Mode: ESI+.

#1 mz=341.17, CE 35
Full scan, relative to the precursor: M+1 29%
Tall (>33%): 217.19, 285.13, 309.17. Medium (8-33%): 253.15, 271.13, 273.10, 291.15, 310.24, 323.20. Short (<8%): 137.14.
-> Best ion formula, uncertain: C21H25O4+. This spectrum alone may not be enough to confirm it. Observed at 45.4 min.

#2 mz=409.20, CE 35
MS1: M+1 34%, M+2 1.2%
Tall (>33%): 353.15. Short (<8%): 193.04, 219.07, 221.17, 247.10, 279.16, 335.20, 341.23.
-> Best ion formula, uncertain: C25H29O5+. This spectrum alone may not be enough to confirm it. Observed at 46.6 min.

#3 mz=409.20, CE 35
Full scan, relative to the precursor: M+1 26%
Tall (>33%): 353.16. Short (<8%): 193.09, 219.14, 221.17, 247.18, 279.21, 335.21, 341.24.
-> Best ion formula, uncertain: C25H29O5+. This spectrum alone may not be enough to confirm it. Observed at 46.7 min.

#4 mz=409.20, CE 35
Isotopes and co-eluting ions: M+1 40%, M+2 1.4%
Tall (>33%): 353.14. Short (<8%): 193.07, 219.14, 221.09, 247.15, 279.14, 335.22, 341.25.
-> Best ion formula, uncertain: C25H29O5+. This spectrum alone may not be enough to confirm it. Estimated probability 0.81. Observed at 46.6 min.
Possible structures for C25H28O5 [M+H]+ (probability): Abyssinone V, CC(C)=CCc1cc(C2CC(=O)c3c(O)cc(O)cc3O2)cc(CC=C(C)C)c1O, p=0.26; CC(C)=CCc1cc(C2CC(=O)c3c(O)cc(O)cc3O2)cc2c1OC(C)(C)CC2, p=0.04; not listed, p=0.70

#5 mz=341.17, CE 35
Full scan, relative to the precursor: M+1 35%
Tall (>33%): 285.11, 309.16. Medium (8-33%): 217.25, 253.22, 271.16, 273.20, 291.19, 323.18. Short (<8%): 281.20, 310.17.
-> Best ion formula, uncertain: C21H25O4+. This spectrum alone may not be enough to confirm it. Observed at 45.5 min.

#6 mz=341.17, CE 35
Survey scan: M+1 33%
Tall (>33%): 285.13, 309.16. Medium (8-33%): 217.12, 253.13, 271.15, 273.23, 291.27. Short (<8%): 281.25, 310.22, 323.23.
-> Best ion formula, uncertain: C21H25O4+. This spectrum alone may not be enough to confirm it. Observed at 45.5 min.

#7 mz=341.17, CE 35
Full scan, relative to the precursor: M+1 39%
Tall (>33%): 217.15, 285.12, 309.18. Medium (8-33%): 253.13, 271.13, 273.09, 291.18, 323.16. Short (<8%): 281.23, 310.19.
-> Best ion formula, uncertain: C21H25O4+. This spectrum alone may not be enough to confirm it. Observed at 45.4 min.

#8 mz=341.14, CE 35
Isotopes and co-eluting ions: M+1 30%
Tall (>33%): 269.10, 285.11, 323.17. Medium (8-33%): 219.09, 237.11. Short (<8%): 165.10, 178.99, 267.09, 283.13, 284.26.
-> Best ion formula, uncertain: C20H21O5+. This spectrum alone may not be enough to confirm it. Estimated probability 0.74. Observed at 44.8 min.

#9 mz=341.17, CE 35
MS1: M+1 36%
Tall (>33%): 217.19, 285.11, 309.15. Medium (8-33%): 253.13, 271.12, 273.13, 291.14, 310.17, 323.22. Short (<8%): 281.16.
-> Best ion formula, uncertain: C21H25O4+. This spectrum alone may not be enough to confirm it. Observed at 45.4 min.

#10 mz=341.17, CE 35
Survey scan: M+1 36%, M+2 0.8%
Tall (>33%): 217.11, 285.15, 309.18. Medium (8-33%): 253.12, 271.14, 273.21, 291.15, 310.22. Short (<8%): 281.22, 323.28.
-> Best ion formula, uncertain: C21H25O4+. This spectrum alone may not be enough to confirm it. Observed at 45.4 min.

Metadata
Listed for the study as a whole: Glycyrrhiza glabra, Glycyrrhiza pallidiflora, Glycyrrhiza uralensis
MS platform: LTQ-FT (Thermo Fisher Scientific)
Sample: organism: Glycyrrhiza glabra; isolate: KDRI2022_SE34_GG0001; tissue: leaf
Data set: Comparison of leaf metabolits among Glycyrrhiza species
Repository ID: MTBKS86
